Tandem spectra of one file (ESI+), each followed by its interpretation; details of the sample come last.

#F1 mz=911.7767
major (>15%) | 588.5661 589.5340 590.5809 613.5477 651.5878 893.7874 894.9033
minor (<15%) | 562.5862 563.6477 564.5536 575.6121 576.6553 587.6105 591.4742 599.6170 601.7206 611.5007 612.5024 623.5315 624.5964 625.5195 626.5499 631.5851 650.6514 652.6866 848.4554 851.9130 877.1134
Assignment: Ion formula C57H103N2O6+; adduct and structure open. This ion alone may not settle the call. RT 26.7 min.

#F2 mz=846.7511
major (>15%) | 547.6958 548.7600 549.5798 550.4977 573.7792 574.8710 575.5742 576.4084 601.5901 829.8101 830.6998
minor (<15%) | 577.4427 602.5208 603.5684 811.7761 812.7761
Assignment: Ion formula probably C53H100NO6+. RT 27.0 min.

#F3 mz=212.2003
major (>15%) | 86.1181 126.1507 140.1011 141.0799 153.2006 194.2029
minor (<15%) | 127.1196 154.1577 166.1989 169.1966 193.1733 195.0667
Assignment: Ion formula probably C13H26NO+. Some main peaks are unassigned, so the spectrum may be mixed. RT 25.5 min.

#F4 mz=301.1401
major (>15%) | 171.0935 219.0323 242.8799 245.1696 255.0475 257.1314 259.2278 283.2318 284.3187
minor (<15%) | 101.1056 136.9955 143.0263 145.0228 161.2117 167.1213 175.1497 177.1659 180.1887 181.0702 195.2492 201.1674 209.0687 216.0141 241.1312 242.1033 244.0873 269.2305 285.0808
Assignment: Ion formula probably C16H22NaO4+. This scan alone may not settle the call. RT 25.6 min.

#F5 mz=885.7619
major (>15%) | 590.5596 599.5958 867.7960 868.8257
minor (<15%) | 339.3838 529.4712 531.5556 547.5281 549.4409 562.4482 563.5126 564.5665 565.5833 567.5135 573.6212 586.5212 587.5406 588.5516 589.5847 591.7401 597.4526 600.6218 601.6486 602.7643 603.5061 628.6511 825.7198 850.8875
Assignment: Ion formula probably C55H101N2O6+. This ion alone may not settle the call. RT 26.6 min.

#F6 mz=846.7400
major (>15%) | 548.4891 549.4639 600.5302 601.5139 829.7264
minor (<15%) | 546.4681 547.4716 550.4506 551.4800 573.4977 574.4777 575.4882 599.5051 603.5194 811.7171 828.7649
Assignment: Ion formula probably C53H98NO6+. The selected precursor is its M+2 isotope peak. RT 26.6 min.

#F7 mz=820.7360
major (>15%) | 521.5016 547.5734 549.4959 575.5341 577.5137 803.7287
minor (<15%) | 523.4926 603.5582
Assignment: Ion formula probably C51H98NO6+. RT 26.9 min.

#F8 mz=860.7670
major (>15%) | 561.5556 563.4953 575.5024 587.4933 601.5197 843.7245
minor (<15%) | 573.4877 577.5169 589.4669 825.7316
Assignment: Ion formula probably C54H102NO6+. This scan alone may not settle the call. RT 27.3 min.

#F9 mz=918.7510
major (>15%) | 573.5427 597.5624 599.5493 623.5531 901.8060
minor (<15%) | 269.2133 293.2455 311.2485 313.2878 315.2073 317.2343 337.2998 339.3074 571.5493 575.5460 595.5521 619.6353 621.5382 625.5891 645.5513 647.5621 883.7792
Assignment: Ion formula probably C59H100NO6+. Likely class: Glycerolipids. (p = 0.89). RT 26.3 min.
Peaks:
  573.5427 C35H73O5+
  597.5624 C41H73O2+
  623.5531 C46H71+
  625.5891 C43H77O2+
  647.5621 C41H75O5+

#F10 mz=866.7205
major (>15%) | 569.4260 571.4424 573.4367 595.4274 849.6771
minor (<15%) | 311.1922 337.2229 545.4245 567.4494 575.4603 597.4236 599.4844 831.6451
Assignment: Ion formula probably C55H96NO6+. This scan alone may not settle the call. RT 25.8 min.

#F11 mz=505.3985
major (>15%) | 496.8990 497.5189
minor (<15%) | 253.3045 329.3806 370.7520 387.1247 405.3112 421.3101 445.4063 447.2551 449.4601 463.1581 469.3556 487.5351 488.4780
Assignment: Ion formula probably C30H53N2O4+. This scan alone may not settle the call. Some main peaks are unassigned, so the spectrum may be mixed. RT 25.5 min.

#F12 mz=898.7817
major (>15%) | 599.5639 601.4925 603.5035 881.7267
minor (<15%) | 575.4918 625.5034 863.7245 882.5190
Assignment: Ion formula C57H104NO6+; adduct and structure open. This scan alone may not settle the call. Some main peaks are unassigned, so the spectrum may be mixed. RT 27.2 min.

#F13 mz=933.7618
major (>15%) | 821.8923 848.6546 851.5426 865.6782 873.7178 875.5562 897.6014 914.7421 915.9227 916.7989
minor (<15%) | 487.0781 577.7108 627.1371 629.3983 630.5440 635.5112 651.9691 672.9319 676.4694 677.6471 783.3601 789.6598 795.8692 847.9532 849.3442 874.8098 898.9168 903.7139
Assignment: Ion formula probably C59H101N2O6+. This ion alone may not settle the call. RT 25.9 min.

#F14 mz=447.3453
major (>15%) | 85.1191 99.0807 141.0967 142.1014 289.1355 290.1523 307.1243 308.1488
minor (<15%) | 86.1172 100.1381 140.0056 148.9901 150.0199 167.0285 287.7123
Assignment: Ion formula probably C28H47O4+. Some main peaks are unassigned, so the spectrum may be mixed. RT 25.8 min.

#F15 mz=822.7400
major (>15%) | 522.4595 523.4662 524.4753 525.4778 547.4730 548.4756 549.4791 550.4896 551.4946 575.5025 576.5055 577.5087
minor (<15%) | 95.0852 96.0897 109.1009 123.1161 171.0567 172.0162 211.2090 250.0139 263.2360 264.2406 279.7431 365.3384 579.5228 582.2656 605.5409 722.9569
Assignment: Low-mass fragments fit 123.1161 C9H15+, 109.1009 C8H13+, 95.0852 C7H11+. Formula: undetermined. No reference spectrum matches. RT 27.0 min.

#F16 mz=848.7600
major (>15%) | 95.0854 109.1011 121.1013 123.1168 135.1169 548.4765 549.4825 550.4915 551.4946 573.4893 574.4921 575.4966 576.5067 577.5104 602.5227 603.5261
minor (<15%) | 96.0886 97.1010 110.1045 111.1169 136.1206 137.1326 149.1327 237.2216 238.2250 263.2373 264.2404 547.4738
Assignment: Ion formula probably C53H100NO6+. The selected precursor is its M+2 isotope peak. RT 27.0 min.

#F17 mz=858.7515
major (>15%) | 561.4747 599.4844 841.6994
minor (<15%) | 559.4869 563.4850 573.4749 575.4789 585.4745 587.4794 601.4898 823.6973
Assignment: Ion formula C54H100NO6+; adduct and structure open. Some main peaks are unassigned, so the spectrum may be mixed. RT 26.8 min.

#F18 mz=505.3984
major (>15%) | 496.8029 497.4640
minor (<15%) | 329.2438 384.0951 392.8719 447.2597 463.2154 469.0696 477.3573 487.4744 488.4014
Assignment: Ion formula probably C30H53N2O4+. This scan alone may not settle the call. Some main peaks are unassigned, so the spectrum may be mixed. RT 25.9 min.

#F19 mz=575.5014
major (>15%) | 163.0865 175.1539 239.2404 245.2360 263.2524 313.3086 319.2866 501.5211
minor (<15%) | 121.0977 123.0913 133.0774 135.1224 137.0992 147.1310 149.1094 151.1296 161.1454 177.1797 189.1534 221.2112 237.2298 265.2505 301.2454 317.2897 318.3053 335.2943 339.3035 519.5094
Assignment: Ion formula probably C37H67O4+. Some main peaks are unassigned, so the spectrum may be mixed. RT 27.1 min.

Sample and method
Sample origin: Homo sapiens
MS platform: LTQ Velos ETD
Method: LC-MS/MS lipidomics positive mode
Clinical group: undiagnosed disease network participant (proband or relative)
Material: blood plasma
Data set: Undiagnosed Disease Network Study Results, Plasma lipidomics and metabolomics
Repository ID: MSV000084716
